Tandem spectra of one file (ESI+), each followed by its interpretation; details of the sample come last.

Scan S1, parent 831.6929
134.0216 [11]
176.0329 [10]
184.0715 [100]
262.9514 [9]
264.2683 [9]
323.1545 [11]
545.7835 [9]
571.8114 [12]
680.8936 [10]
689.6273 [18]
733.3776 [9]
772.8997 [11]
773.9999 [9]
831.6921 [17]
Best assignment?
Tentatively the lipid SM 42:0;O4 (C47H97N2O8P, [M+H-H2O]+). Elutes at 6.8 min.
Assigned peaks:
  m/z 831.6921 C47H96N2O7P+ precursor
  m/z 264.2683 C18H34N+
  m/z 176.0329 C9H6NO3+

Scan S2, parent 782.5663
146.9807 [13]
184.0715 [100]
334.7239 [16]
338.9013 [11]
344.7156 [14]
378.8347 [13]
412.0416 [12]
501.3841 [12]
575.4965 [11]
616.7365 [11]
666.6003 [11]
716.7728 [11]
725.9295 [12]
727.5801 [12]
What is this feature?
Likely the lipid PC 36:4 (C44H80NO8P, [M+H]+). Elutes at 6.8 min.
Assigned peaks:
  m/z 666.6003 C41H80NO5+

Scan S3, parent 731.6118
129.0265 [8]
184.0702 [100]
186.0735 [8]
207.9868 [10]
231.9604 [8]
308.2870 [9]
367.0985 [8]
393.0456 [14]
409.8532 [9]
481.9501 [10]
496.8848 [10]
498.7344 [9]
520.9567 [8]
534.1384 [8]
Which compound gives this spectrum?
Composition C41H84N2O6P+; not identified further. This scan alone may not settle the call. Elutes at 6.9 min.

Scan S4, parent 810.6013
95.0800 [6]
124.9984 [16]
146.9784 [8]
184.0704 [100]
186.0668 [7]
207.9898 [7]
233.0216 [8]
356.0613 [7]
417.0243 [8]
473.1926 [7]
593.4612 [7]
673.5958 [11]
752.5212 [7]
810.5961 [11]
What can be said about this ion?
Composition C46H85NO8P+; not identified further. Elutes at 7.0 min.

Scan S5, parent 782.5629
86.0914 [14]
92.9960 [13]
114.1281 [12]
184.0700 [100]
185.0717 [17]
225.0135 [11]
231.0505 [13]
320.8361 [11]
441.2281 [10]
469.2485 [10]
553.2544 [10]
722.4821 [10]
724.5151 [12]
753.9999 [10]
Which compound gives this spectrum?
Best ion formula, uncertain: C44H81NO8P+. Elutes at 7.1 min.

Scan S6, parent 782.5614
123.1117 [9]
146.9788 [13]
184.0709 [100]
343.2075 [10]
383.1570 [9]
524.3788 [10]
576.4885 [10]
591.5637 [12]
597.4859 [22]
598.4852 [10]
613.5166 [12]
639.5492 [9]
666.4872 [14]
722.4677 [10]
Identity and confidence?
Likely the lipid PC 36:4 (C44H80NO8P, [M+H]+). This scan alone may not settle the call. Elutes at 7.2 min.
Assigned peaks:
  m/z 613.5166 C40H69O4+

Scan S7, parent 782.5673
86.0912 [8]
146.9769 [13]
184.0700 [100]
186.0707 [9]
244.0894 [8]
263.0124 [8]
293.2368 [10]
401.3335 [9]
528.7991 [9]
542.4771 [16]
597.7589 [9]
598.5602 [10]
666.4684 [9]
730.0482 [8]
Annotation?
Best ion formula, uncertain: C44H81NO8P+. Elutes at 7.2 min.

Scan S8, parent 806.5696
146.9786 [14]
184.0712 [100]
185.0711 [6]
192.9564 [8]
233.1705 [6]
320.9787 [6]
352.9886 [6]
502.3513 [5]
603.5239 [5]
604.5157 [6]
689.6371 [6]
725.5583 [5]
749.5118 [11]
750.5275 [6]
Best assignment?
Likely the lipid PC 38:6 (C46H80NO8P, [M+H]+). Elutes at 7.5 min.
Assigned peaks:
  m/z 749.5118 C43H74O8P+

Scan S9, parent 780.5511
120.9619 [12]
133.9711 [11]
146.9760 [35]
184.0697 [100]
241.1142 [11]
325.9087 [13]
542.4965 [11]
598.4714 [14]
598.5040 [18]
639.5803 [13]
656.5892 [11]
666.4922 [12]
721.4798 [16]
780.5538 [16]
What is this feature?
Best ion formula, uncertain: C44H79NO8P+. Elutes at 7.7 min.

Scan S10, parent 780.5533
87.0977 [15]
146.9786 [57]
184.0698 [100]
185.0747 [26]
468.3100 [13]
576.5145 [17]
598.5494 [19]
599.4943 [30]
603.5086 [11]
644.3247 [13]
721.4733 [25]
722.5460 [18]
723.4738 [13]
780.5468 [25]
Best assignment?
Best ion formula, uncertain: C44H79NO8P+. Elutes at 7.8 min.

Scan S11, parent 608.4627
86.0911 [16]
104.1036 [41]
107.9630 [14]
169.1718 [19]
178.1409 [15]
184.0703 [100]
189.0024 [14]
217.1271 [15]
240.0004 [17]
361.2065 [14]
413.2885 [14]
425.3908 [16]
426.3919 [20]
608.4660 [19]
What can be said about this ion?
Composition C32H67NO7P+; not identified further. Elutes at 7.8 min.

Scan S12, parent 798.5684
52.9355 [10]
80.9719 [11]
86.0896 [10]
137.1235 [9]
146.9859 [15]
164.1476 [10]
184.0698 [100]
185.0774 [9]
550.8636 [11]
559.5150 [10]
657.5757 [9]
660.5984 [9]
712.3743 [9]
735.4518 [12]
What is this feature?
Best ion formula, uncertain: C44H81NO9P+. This scan alone may not settle the call. Elutes at 8.0 min.

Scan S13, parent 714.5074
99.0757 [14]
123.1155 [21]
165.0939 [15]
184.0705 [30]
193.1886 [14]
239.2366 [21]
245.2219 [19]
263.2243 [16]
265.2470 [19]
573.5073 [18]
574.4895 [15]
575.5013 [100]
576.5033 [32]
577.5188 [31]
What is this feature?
Best ion formula, uncertain: C39H73NO8P+. Elutes at 8.1 min.
Assigned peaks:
  m/z 577.5188 C37H69O4+
  m/z 575.5013 C37H67O4+
  m/z 574.4895 C33H69NO4P+
  m/z 239.2366 C16H31O+
  m/z 123.1155 C9H15+

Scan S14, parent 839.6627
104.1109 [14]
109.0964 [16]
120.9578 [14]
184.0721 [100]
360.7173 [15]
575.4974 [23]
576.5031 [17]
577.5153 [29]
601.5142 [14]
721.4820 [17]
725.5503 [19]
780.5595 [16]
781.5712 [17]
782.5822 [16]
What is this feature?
Best ion formula, uncertain: C48H92N2O7P+. This scan alone may not settle the call. Elutes at 8.5 min.

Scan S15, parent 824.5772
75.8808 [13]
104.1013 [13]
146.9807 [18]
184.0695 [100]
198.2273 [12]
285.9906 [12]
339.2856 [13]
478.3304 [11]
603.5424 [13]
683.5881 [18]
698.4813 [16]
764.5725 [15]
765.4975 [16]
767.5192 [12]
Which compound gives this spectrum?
Best ion formula, uncertain: C46H83NO9P+. Elutes at 8.7 min.

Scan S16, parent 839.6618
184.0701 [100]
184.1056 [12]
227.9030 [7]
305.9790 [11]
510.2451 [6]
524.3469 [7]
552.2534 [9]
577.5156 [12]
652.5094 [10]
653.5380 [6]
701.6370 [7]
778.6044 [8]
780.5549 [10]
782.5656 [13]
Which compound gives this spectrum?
Best ion formula, uncertain: C48H92N2O7P+. Elutes at 9.2 min.

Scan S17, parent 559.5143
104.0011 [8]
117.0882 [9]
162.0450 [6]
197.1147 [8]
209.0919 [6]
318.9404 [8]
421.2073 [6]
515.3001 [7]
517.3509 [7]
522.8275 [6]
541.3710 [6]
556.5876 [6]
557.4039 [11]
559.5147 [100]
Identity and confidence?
Composition C34H68N2NaO2+; not identified further. This ion alone may not settle the call. Elutes at 10.7 min.

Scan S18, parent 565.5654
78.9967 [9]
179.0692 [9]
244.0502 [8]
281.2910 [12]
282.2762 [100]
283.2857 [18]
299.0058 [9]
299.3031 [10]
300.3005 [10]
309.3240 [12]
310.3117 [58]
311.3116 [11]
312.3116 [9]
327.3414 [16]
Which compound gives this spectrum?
[M+H]+ of C36H72N2O2; a weak lead is N-[2-(hexadecanoylamino)ethyl]octadecanamide, CCCCCCCCCCCCCCCCCC(=O)NCCNC(=O)CCCCCCCCCCCCCCC or something close to it. This scan alone may not settle the call. Elutes at 10.8 min.
Assigned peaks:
  m/z 310.3117 C20H40NO+
  m/z 309.3240 C20H41N2+
  m/z 299.3031 C18H39N2O+
  m/z 282.2762 C18H36NO+
Chance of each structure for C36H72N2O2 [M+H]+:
  N-[2-(hexadecanoylamino)ethyl]octadecanamide, CCCCCCCCCCCCCCCCCC(=O)NCCNC(=O)CCCCCCCCCCCCCCC, p=0.69
  something else, p=0.31

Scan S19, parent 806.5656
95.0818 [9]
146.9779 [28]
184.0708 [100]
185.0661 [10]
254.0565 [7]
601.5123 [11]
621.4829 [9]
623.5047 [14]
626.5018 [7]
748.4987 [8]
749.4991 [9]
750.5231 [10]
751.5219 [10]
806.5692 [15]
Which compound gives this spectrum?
Best ion formula, uncertain: C46H81NO8P+. Likely class: Glycerophospholipids. Elutes at 10.9 min.
Assigned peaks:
  m/z 806.5692 C46H81NO8P+ precursor
  m/z 751.5219 C43H76O8P+
  m/z 623.5047 C41H67O4+
  m/z 254.0565 C11H13NO4P+

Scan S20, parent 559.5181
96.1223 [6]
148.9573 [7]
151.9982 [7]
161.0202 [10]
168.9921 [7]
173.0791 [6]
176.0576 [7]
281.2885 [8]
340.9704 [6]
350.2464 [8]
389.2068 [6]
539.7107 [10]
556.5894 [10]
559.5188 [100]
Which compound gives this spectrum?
Composition C34H68N2NaO2+; not identified further. This ion alone may not settle the call. Elutes at 11.3 min.

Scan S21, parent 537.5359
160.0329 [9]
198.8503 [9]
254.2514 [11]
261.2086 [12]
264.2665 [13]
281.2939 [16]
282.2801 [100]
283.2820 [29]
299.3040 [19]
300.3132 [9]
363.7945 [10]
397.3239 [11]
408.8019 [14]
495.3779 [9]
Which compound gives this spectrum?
Best ion formula, uncertain: C34H69N2O2+. Elutes at 11.3 min.
Assigned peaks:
  m/z 299.3040 C18H39N2O+
  m/z 282.2801 C18H36NO+
  m/z 281.2939 C18H37N2+
  m/z 264.2665 C18H34N+
Chance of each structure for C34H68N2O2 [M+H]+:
  N-[2-(hexadecanoylamino)ethyl]hexadecanamide, CCCCCCCCCCCCCCCC(=O)NCCNC(=O)CCCCCCCCCCCCCCC, p=0.29
  something else, p=0.71

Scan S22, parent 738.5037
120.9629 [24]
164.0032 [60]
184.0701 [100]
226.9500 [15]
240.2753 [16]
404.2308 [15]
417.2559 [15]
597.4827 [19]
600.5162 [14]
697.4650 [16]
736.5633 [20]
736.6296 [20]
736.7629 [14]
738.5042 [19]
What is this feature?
Best ion formula, uncertain: C39H74NNaO8P+. Elutes at 11.6 min.

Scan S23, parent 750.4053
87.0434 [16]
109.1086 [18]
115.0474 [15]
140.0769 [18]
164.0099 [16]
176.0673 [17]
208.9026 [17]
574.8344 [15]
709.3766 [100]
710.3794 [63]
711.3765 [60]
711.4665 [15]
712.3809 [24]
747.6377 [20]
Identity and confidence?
Unknown. Elutes at 11.9 min.

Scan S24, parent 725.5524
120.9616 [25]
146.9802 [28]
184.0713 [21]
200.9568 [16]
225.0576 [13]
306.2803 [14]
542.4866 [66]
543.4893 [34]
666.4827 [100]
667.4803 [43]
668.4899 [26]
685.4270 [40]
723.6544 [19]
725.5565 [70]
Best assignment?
Best ion formula, uncertain: C39H79N2NaO6P+. Elutes at 13.1 min.

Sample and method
Instrument: maXis
Run type: blank
Project: 3D WinCF Tubes
Keywords: cystic fibrosis
